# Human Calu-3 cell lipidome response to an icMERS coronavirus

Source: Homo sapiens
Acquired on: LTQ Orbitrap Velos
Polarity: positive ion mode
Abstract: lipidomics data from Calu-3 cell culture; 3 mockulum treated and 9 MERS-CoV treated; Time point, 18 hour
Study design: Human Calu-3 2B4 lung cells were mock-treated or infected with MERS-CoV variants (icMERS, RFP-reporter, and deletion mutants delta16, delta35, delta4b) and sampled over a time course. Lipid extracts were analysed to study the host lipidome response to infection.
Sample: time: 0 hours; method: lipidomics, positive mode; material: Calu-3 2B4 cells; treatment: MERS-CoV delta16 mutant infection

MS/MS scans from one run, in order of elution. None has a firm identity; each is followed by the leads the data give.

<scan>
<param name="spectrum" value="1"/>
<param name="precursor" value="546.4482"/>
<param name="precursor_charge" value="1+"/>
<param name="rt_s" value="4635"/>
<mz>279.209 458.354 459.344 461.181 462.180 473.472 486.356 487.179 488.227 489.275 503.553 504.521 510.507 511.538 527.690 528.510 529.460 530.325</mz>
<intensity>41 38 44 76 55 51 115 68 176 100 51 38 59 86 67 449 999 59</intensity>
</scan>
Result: Ion formula probably C34H60NO4+. This scan alone may not settle the call. Much of the strong signal is not assigned to this ion.

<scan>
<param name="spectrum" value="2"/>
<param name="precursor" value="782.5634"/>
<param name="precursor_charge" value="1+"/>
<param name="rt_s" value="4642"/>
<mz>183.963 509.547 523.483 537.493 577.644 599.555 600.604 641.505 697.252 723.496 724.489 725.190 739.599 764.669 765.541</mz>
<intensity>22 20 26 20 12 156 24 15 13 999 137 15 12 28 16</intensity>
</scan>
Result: Composition C42H82NNaO8P+; not identified further. This scan alone may not settle the call.

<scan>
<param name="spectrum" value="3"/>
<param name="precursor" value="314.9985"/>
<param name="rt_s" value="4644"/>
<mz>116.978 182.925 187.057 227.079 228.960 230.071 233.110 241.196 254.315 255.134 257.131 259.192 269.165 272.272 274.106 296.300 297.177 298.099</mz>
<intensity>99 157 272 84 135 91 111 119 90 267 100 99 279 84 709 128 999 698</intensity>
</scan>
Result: Likely inorganic or metal-containing ion. This scan alone may not settle the call.

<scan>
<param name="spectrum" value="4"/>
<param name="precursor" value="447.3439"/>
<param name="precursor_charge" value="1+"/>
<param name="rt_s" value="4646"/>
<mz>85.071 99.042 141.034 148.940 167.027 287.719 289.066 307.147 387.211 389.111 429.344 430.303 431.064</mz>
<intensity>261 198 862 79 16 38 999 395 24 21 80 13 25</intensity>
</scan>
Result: Ion formula probably C28H47O4+. This scan alone may not settle the call. Much of the strong signal is not assigned to this ion.

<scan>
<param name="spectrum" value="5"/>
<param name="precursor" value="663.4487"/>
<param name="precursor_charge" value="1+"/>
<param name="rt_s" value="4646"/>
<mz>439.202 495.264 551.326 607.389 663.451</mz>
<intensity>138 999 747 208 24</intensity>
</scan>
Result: [M+H]+ of C42H63O4P; best candidate, uncertain: Tris(2,4-di-tert-butylphenyl)phosphate, CC(C)(C)c1ccc(OP(=O)(Oc2ccc(C(C)(C)C)cc2C(C)(C)C)Oc2ccc(C(C)(C)C)cc2C(C)(C)C)c(C(C)(C)C)c1.
Peaks: 439.202 C26H32O4P+; 495.264 C30H40O4P+; 551.326 C34H48O4P+; 607.389 C38H56O4P+; 663.451 precursor
Candidates for C42H63O4P [M+H]+, with the chance of each: Tris(2,4-di-tert-butylphenyl)phosphate, CC(C)(C)c1ccc(OP(=O)(Oc2ccc(C(C)(C)C)cc2C(C)(C)C)Oc2ccc(C(C)(C)C)cc2C(C)(C)C)c(C(C)(C)C)c1 (54%); tris(3,5-ditert-butylphenyl) phosphate, CC(C)(C)c1cc(OP(=O)(Oc2cc(C(C)(C)C)cc(C(C)(C)C)c2)Oc2cc(C(C)(C)C)cc(C(C)(C)C)c2)cc(C(C)(C)C)c1 (4%); none of these (42%)

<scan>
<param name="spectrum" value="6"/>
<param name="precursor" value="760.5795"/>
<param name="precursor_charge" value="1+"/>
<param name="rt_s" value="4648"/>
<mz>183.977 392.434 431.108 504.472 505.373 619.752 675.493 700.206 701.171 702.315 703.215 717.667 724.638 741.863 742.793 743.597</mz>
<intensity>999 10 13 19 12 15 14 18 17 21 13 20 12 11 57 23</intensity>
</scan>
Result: Composition C42H83NO8P+; not identified further. Likely class: Glycerophospholipids. This scan alone may not settle the call.

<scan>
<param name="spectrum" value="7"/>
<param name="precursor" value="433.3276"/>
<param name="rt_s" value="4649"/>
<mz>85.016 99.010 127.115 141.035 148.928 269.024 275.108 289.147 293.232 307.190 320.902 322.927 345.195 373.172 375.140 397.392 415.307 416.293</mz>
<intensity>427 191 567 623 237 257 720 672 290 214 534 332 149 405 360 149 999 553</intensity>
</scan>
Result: Ion formula probably C27H45O4+. This scan alone may not settle the call. Much of the strong signal is not assigned to this ion.

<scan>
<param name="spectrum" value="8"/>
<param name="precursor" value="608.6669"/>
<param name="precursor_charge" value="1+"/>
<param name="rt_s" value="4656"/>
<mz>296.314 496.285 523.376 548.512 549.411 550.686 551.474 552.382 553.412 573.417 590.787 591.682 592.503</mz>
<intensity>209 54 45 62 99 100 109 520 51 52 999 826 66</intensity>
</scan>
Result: Ion formula probably C41H86NO+. This scan alone may not settle the call.

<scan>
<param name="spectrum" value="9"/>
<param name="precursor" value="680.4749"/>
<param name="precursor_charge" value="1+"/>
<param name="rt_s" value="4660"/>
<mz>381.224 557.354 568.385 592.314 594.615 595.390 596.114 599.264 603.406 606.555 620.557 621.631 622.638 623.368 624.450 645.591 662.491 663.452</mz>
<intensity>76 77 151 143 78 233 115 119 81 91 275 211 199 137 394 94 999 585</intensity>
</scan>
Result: Ion formula probably C42H67NO4P+. Another ion of the same compound would help confirm this.

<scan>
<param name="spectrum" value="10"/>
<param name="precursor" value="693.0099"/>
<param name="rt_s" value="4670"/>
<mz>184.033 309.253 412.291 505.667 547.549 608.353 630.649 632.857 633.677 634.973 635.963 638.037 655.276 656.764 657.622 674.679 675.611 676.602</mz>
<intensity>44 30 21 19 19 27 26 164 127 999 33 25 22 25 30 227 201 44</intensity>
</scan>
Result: Likely inorganic or metal-containing ion.

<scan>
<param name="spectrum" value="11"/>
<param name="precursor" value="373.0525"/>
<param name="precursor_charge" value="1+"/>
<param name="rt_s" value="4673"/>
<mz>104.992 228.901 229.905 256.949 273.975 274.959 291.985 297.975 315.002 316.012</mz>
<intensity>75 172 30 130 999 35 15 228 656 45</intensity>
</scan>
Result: Likely inorganic or metal-containing ion.

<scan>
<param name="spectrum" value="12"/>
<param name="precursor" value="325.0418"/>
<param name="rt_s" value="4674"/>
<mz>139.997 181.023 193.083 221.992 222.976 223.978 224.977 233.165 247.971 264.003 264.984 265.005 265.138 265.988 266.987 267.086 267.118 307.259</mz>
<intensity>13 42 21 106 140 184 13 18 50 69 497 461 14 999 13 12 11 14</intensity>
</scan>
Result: Probably not a sample metabolite as such: calcium adduct ion, CaC16H15NO2S+.

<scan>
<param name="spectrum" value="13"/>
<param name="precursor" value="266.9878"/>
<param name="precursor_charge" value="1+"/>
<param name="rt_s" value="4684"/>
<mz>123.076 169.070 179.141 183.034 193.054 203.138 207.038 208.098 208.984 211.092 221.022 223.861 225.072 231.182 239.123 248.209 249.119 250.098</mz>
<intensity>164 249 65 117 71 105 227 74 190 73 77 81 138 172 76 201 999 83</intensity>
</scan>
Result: Likely inorganic or metal-containing ion. This scan alone may not settle the call.

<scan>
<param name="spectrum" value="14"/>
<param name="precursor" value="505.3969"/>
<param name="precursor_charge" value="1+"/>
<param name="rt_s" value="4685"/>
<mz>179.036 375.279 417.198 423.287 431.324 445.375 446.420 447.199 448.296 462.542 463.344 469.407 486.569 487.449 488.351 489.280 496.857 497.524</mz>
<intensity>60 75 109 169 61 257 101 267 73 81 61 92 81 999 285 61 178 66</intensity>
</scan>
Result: Ion formula probably C30H53N2O4+. This scan alone may not settle the call.

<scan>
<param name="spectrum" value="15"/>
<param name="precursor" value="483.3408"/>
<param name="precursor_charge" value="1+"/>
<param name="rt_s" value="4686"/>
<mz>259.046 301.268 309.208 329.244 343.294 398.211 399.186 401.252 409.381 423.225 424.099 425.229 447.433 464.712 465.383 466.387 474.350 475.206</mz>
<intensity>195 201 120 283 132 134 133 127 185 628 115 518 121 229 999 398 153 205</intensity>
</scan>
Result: Ion formula probably C29H48NaO4+. This scan alone may not settle the call.

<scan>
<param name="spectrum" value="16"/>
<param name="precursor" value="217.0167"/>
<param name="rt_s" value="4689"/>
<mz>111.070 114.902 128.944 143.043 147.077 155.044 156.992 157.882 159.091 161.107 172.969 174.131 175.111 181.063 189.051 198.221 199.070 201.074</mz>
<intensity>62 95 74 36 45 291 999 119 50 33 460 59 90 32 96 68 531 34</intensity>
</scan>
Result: Not annotated.

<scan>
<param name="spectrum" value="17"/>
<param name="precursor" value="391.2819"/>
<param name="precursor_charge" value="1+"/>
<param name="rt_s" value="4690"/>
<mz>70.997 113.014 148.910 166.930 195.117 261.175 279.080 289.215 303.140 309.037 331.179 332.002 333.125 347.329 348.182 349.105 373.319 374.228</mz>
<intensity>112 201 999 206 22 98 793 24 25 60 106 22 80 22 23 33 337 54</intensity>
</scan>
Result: Ion formula probably C24H39O4+. This scan alone may not settle the call. Much of the strong signal is not assigned to this ion.

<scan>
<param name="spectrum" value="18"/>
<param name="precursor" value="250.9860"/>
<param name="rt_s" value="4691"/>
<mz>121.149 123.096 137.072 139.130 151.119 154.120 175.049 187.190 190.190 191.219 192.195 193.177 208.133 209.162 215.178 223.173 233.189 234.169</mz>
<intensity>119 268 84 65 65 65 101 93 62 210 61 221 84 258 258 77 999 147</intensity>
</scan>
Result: Likely inorganic or metal-containing ion. This scan alone may not settle the call.

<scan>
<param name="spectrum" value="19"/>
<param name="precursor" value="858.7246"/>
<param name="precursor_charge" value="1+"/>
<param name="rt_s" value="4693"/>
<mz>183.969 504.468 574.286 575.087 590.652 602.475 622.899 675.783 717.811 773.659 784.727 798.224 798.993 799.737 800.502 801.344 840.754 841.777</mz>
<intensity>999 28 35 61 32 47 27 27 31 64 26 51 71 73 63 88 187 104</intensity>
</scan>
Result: Ion formula probably C50H101NO7P+. Another ion of the same compound would help confirm this. Much of the strong signal is not assigned to this ion.

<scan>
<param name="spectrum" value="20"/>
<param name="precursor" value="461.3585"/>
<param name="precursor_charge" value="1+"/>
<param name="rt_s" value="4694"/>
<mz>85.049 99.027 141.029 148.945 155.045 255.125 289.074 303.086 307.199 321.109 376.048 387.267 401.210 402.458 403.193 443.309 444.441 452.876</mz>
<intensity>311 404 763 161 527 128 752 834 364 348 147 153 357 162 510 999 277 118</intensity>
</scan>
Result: Ion formula probably C29H49O4+. This scan alone may not settle the call. Much of the strong signal is not assigned to this ion.

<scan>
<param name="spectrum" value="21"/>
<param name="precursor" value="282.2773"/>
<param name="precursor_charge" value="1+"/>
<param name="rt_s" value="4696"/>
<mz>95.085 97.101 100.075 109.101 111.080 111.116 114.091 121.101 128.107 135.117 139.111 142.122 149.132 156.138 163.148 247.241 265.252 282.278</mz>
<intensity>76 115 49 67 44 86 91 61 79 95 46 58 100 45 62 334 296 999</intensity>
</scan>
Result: Tentatively the lipid FA 18:1 amide (C18H35NO, [M+H]+).
Peaks: 95.085 C7H11+; 97.101 C7H13+; 100.075 C5H10NO+; 109.101 C8H13+; 111.080 C7H11O+; 111.116 C8H15+; 114.091 C6H12NO+; 121.101 C9H13+; 128.107 C7H14NO+; 135.117 C10H15+; 139.111 C9H15O+; 142.122 C8H16NO+; 149.132 C11H17+; 156.138 C9H18NO+; 247.241 C18H31+; 265.252 C18H33O+; 282.278 precursor

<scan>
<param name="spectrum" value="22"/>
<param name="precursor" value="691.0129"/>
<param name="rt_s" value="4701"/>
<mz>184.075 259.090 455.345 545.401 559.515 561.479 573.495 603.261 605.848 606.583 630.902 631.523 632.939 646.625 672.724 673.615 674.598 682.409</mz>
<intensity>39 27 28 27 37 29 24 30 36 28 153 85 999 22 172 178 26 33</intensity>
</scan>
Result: Likely inorganic or metal-containing ion.

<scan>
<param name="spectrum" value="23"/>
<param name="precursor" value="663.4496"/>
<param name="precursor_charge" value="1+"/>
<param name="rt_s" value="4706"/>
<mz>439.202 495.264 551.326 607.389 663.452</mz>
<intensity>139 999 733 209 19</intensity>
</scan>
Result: [M+H]+ of C42H63O4P; best candidate, uncertain: Tris(2,4-di-tert-butylphenyl)phosphate, CC(C)(C)c1ccc(OP(=O)(Oc2ccc(C(C)(C)C)cc2C(C)(C)C)Oc2ccc(C(C)(C)C)cc2C(C)(C)C)c(C(C)(C)C)c1. Likely class: Organic phosphoric acids and derivatives.
Peaks: 439.202 C26H32O4P+; 495.264 C30H40O4P+; 551.326 C34H48O4P+; 607.389 C38H56O4P+; 663.452 precursor
Candidates for C42H63O4P [M+H]+, with the chance of each: Tris(2,4-di-tert-butylphenyl)phosphate, CC(C)(C)c1ccc(OP(=O)(Oc2ccc(C(C)(C)C)cc2C(C)(C)C)Oc2ccc(C(C)(C)C)cc2C(C)(C)C)c(C(C)(C)C)c1 (54%); tris(3,5-ditert-butylphenyl) phosphate, CC(C)(C)c1cc(OP(=O)(Oc2cc(C(C)(C)C)cc(C(C)(C)C)c2)Oc2cc(C(C)(C)C)cc(C(C)(C)C)c2)cc(C(C)(C)C)c1 (4%); none of these (42%)

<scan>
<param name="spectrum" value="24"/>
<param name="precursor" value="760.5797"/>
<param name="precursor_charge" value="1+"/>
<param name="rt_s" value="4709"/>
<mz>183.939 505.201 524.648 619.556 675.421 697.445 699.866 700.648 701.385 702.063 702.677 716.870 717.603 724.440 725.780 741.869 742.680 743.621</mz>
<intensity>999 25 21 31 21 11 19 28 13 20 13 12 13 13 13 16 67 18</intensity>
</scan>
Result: Composition C42H83NO8P+; not identified further. This scan alone may not settle the call.

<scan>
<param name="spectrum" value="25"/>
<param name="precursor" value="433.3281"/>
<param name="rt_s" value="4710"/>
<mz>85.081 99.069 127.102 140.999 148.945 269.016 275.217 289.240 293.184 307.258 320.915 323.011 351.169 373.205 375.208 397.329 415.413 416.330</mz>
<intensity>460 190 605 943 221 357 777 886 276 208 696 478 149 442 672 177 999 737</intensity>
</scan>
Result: Ion formula probably C27H45O4+. Much of the strong signal is not assigned to this ion.
